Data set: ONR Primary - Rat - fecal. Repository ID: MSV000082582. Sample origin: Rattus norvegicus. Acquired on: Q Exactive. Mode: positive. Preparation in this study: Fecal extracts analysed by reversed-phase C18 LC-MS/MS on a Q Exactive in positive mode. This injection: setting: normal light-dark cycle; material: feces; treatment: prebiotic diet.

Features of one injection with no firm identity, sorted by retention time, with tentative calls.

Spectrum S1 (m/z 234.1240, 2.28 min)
(234.1243,100) (C12H16N3O2+ (precursor)); (219.0359,4); (217.1187,4); (216.1135,97) (C12H14N3O+ loss of H2O); (216.0473,4); (198.1034,14) (C12H12N3+ loss of 2 H2O); (192.0500,5); (188.1198,4); (174.0379,6); (171.0924,5) (C11H11N2+ loss of CH5NO2); (143.0737,5); (134.0719,5) (C7H8N3+); (120.0812,4) (C8H10N+); (84.9602,5); (59.9088,3)
Interpretation: Tentative composition C12H16N3O2+.

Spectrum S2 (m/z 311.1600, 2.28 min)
(311.1589,100) (C15H23N2O5+ (precursor)); (293.1412,2); (265.1603,3); (211.1080,19) (C10H15N2O3+); (211.0537,4); (193.0978,4) (C10H13N2O2+); (120.0805,3) (C8H10N+); (101.0599,11) (C5H9O2+); (84.0812,4) (C5H10N+); (83.0490,2) (C5H7O+); (83.0033,2); (71.1017,2); (55.0549,3) (C4H7+)
Interpretation: Likely formula C15H22N2O5 ([M+H]+, ion C15H23N2O5+). This scan alone may not settle the call.

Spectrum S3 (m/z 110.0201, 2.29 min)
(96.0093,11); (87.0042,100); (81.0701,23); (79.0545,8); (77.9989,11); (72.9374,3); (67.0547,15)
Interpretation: Reads as magnesium adduct ion (MgC2H4N3O+). This scan alone may not settle the call.

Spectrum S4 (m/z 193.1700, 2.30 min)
(193.1702,100) (C12H21N2+ (precursor)); (175.1122,4); (151.0392,4); (147.0642,7); (146.0606,4); (135.0442,37); (133.1013,17) (C10H13+ loss of C2H8N2); (133.0651,4); (124.0950,4); (123.0917,97) (C7H11N2+ loss of C5H10); (111.9687,4); (105.0699,4) (C8H9+ loss of C4H12N2); (71.0859,19) (C5H11+); (58.0657,13) (C3H8N+)
Interpretation: Tentative composition C12H21N2+.

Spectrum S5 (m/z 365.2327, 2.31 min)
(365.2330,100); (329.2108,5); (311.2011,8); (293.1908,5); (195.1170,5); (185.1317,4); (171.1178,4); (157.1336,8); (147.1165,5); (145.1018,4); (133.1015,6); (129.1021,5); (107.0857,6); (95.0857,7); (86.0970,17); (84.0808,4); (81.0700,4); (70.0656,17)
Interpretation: Mass differences fit 3 H2O to 311.2011. Low-mass fragments fit 157.1336 C8H17N2O+, 147.1165 C11H15+, 145.1018 C11H13+, 133.1015 C10H13+, 129.1021 C6H13N2O+, 107.0857 C8H11+, 95.0857 C7H11+, 86.0970 C5H12N+, 84.0808 C5H10N+, 81.0700 C6H9+, 70.0656 C4H8N+. Commonly read as 86.0970 (leucine or isoleucine immonium), 84.0808 (lysine or pipecolate immonium), 70.0656 (proline immonium), though other structures fit.

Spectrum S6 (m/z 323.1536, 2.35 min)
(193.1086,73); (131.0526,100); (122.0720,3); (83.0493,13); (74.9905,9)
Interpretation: Ranked ion formulas (unconfirmed): C15H23N4O2S+ 0.59. If right, neutral C15H22N4O2S, [M+H]+. Under C15H23N4O2S+: fragments: 193.1086 C9H13N4O+, 131.0526 C6H11OS+, 83.0493 C5H7O+, 74.9905 C2H3OS+.

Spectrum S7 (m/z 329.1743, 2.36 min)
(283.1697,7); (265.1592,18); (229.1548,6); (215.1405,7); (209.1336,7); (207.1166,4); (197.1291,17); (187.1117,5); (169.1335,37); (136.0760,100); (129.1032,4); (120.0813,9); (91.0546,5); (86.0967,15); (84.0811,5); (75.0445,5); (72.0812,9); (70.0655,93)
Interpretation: Mass differences fit CH2O2 + H2O to 265.1592. Low-mass fragments fit 169.1335 C9H17N2O+, 136.0760 C8H10NO+, 120.0813 C8H10N+, 91.0546 C7H7+, 86.0967 C5H12N+, 72.0812 C4H10N+, 70.0655 C4H8N+. Commonly read as 136.0760 (tyrosine immonium), 86.0967 (leucine or isoleucine immonium), 70.0655 (proline immonium), though other structures fit.

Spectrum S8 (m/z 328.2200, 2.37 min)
(328.2236,14) (C16H30N3O4+ (precursor)); (265.1592,10); (259.3275,3); (231.1732,4); (229.1560,11); (215.1390,20) (C10H19N2O3+); (197.1288,20) (C10H17N2O2+); (183.1500,4) (C10H19N2O+); (169.1337,53) (C9H17N2O+); (136.0758,54) (C8H10NO+); (129.1023,3); (120.0811,4) (C8H10N+); (116.0709,3); (86.0969,16) (C5H12N+); (84.0812,5) (C5H10N+); (72.0814,11) (C4H10N+); (70.0655,100) (C4H8N+)
Interpretation: Likely formula C16H29N3O4 ([M+H]+, ion C16H30N3O4+).
Ranked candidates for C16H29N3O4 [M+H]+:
5% CCC(C)C(NC(=O)C1CCCN1C(=O)C(N)C(C)C)C(=O)O
5% Diprotin B, CC(C)CC(NC(=O)C1CCCN1C(=O)C(N)C(C)C)C(=O)O
5% Ile-Pro-Val, CCC(C)C(N)C(=O)N1CCCC1C(=O)NC(C(=O)O)C(C)C
85% something else

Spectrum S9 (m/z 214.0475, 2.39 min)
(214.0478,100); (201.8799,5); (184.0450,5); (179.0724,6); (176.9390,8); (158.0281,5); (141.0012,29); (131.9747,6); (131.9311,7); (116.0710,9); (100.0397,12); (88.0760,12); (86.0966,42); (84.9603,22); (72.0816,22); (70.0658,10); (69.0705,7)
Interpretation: Tentative composition C10H9NNaO3+. Another ion of the same compound would help confirm this. Much of the strong signal is not assigned to this ion.

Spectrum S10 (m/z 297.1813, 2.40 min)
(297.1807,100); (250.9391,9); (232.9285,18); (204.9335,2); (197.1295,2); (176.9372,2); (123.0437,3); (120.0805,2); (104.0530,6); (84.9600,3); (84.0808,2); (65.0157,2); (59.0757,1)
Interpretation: Reads as inorganic or metal-containing ion. This scan alone may not settle the call.

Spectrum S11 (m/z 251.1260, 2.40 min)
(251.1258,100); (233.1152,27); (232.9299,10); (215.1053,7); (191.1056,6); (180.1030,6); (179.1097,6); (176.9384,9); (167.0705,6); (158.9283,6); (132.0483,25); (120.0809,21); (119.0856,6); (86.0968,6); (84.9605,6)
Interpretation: Mass differences fit H2O to 233.1152, 2 H2O to 215.1053, C2H4O2 to 191.1056. Low-mass fragments fit 120.0809 C8H10N+, 119.0856 C9H11+, 86.0968 C5H12N+. Commonly read as 120.0809 (phenylalanine immonium), 86.0968 (leucine or isoleucine immonium), though other structures fit.

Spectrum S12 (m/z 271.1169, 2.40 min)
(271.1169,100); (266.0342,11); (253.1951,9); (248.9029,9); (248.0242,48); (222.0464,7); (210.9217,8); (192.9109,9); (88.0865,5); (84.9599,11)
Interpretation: Tentative composition C13H19O6+. This scan alone may not settle the call.

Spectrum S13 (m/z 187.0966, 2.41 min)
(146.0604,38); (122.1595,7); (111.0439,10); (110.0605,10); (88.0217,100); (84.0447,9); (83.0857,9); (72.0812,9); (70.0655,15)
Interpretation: Low-mass fragments fit 111.0439 C6H7O2+, 110.0605 C6H8NO+, 83.0857 C6H11+, 70.0655 C4H8N+. Commonly read as 70.0655 (proline immonium), though other structures fit.

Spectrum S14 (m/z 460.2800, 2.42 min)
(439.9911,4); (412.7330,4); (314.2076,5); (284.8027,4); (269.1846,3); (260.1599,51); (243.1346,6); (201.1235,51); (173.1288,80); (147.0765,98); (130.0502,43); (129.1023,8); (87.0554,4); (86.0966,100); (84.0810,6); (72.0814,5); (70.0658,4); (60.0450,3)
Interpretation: Ranked ion formulas (unconfirmed): C25H38N3O5+ 0.62. If right, neutral C25H37N3O5, [M+H]+. Under C25H38N3O5+: assigned ions: 314.2076 C15H28N3O4+, 260.1599 C11H22N3O4+, 243.1346 C11H19N2O4+, 201.1235 C9H17N2O3+, 173.1288 C8H17N2O2+, 147.0765 C5H11N2O3+, 130.0502 C5H8NO3+, 129.1023 C6H13N2O+, 87.0554 C3H7N2O+, 86.0966 C5H12N+, 84.0810 C5H10N+, 72.0814 C4H10N+.

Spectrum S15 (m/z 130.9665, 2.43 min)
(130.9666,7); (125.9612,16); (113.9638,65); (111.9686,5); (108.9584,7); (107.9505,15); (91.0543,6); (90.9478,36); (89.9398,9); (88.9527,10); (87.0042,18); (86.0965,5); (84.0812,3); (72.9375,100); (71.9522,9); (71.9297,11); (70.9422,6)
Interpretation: Reads as inorganic or metal-containing ion.

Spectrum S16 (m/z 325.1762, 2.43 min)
(325.1721,50); (307.1672,11); (289.1532,4); (225.1261,4); (182.1007,6); (181.0973,32) (C9H13N2O2+); (163.0864,6) (C9H11N2O+); (140.0707,46) (C7H10NO2+); (130.0864,100) (C6H12NO2+); (112.0757,69) (C6H10NO+); (101.0598,8) (C5H9O2+); (86.0966,6) (C5H12N+); (84.0810,51) (C5H10N+); (70.0655,6) (C4H8N+)
Interpretation: Tentative composition C16H25N2O5+.

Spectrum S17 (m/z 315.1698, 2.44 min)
(315.1696,100) (C18H23N2O3+ (precursor)); (297.2195,6); (297.1803,5); (216.1219,7); (215.1183,83) (C13H15N2O+); (137.0587,7); (123.0445,20) (C7H7O2+); (109.0764,8) (C6H9N2+); (107.0854,7) (C8H11+); (101.0599,48) (C5H9O2+); (86.0966,25) (C5H12N+); (83.0496,7) (C5H7O+); (79.9331,5); (73.9591,5); (72.0813,7) (C4H10N+); (70.0653,7) (C4H8N+); (59.0497,9) (C3H7O+); (55.0548,30) (C4H7+)
Interpretation: Tentative composition C18H23N2O3+.

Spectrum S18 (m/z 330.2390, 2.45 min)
(272.8537,6); (229.7499,6); (213.1599,23) (C11H21N2O2+); (185.1650,47) (C10H21N2O+); (163.0755,10) (C10H11O2+); (136.0755,13) (C8H10NO+); (123.9031,5); (86.0967,100) (C5H12N+); (84.0809,9) (C5H10N+); (72.0811,36) (C4H10N+)
Interpretation: Likely formula C16H31N3O4 ([M+H]+, ion C16H32N3O4+).
Ranked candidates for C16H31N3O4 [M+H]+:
11% Leu-Val-Val, CC(C)CC(N)C(=O)NC(C(=O)NC(C(=O)O)C(C)C)C(C)C
5% Ile-Val-Val, CCC(C)C(N)C(=O)NC(C(=O)NC(C(=O)O)C(C)C)C(C)C
5% Val-Ile-Val, CCC(C)C(NC(=O)C(N)C(C)C)C(=O)NC(C(=O)O)C(C)C
3% Val-Leu-Val, CC(C)CC(NC(=O)C(N)C(C)C)C(=O)NC(C(=O)O)C(C)C
76% something else

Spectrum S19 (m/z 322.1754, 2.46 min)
(322.1794,14) (C16H24N3O4+ (precursor)); (311.0848,3); (297.9440,3); (294.1800,3); (223.1081,28) (C11H15N2O3+ loss of C5H9NO); (182.0819,5) (C9H12NO3+); (177.1032,13) (C10H13N2O+); (166.0863,41) (C9H12NO2+); (164.0703,3); (157.0973,18) (C7H13N2O2+); (129.1026,7) (C6H13N2O+); (120.0809,40) (C8H10N+); (86.0967,6) (C5H12N+); (72.0811,100) (C4H10N+); (70.0658,3); (55.0548,3)
Interpretation: Likely Val-Gly-Phe, CC(C)C(N)C(=O)NCC(=O)NC(Cc1ccccc1)C(=O)O or a close isomer (C16H23N3O4, [M+H]+).
Ranked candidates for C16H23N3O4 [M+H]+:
71% Val-Gly-Phe, CC(C)C(N)C(=O)NCC(=O)NC(Cc1ccccc1)C(=O)O
29% something else

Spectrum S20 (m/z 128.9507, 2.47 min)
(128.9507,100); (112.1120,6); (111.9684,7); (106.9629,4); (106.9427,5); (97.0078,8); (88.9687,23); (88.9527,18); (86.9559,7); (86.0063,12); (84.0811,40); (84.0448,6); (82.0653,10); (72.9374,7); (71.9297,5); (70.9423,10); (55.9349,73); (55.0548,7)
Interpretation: Reads as inorganic or metal-containing ion.

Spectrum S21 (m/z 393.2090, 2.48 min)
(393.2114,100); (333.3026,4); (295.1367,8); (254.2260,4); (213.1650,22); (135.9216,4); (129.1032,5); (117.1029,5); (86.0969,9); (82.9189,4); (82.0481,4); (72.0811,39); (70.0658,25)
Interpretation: Low-mass fragments fit 117.1029 C5H13N2O+, 86.0969 C5H12N+, 72.0811 C4H10N+, 70.0658 C4H8N+. Commonly read as 86.0969 (leucine or isoleucine immonium), 70.0658 (proline immonium), though other structures fit.

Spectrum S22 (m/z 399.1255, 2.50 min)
(399.1259,100) (C17H20N4NaO6+ (precursor)); (365.8843,6); (353.1175,23); (337.1622,6); (279.0880,7) (C15H11N4O2+); (254.0266,6); (194.0812,55) (C10H12NO3+); (166.0864,86) (C9H12NO2+); (148.0759,73) (C9H10NO+); (86.0970,31) (C5H12N+); (84.0808,7) (C5H10N+); (79.0917,6); (70.0658,14) (C4H8N+)
Interpretation: Tentatively Riboflavin, Cc1cc2nc3c(=O)[nH]c(=O)nc-3n(CC(O)C(O)C(O)CO)c2cc1C (C17H20N4O6, [M+Na]+). This scan alone may not settle the call.
Ranked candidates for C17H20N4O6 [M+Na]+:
64% Riboflavin, Cc1cc2nc3c(=O)[nH]c(=O)nc-3n(CC(O)C(O)C(O)CO)c2cc1C
36% something else

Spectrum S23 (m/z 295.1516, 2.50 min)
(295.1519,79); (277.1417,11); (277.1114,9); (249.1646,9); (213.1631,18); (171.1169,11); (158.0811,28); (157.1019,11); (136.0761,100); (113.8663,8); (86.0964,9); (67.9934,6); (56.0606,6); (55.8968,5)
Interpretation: Tentative composition C14H24NaO5+. The call may need more than this one scan.

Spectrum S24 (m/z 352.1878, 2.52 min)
(239.1365,92); (220.1334,6) (C13H18NO2+); (187.1077,9) (C8H15N2O3+); (183.0853,9); (182.0817,91) (C9H12NO3+); (171.0848,10); (170.0812,100) (C8H12NO3+); (168.0654,10) (C8H10NO3+); (166.0867,14) (C9H12NO2+); (164.0711,7) (C9H10NO2+); (159.1131,59) (C7H15N2O2+); (154.0843,10); (148.0762,8) (C9H10NO+); (140.0682,9); (136.0761,46) (C8H10NO+); (120.0811,8) (C8H10N+); (86.0967,13) (C5H12N+); (72.0812,26) (C4H10N+)
Interpretation: Likely formula C17H25N3O5 ([M+H]+, ion C17H26N3O5+). This scan alone may not settle the call.
Ranked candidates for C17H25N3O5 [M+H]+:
19% Val-Ser-Phe, CC(C)C(N)C(=O)NC(CO)C(=O)NC(Cc1ccccc1)C(=O)O
81% something else

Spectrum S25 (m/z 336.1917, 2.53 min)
(247.0869,6); (237.1233,6) (C12H17N2O3+ loss of C5H9NO); (224.0942,6); (171.1139,42) (C8H15N2O2+); (166.0862,30) (C9H12NO2+); (143.1182,100) (C7H15N2O+); (142.9649,5); (120.0810,22) (C8H10N+); (95.9210,5); (86.0967,12) (C5H12N+); (72.0811,97) (C4H10N+); (55.8935,4)
Interpretation: [M+H]+ of C17H25N3O4; a weak lead is Ala-Val-Phe, CC(N)C(=O)NC(C(=O)NC(Cc1ccccc1)C(=O)O)C(C)C or something close to it. Likely class: Polypeptides.
Ranked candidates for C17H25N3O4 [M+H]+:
25% Ala-Val-Phe, CC(N)C(=O)NC(C(=O)NC(Cc1ccccc1)C(=O)O)C(C)C
7% Val-Ala-Phe, CC(NC(=O)C(N)C(C)C)C(=O)NC(Cc1ccccc1)C(=O)O
68% something else
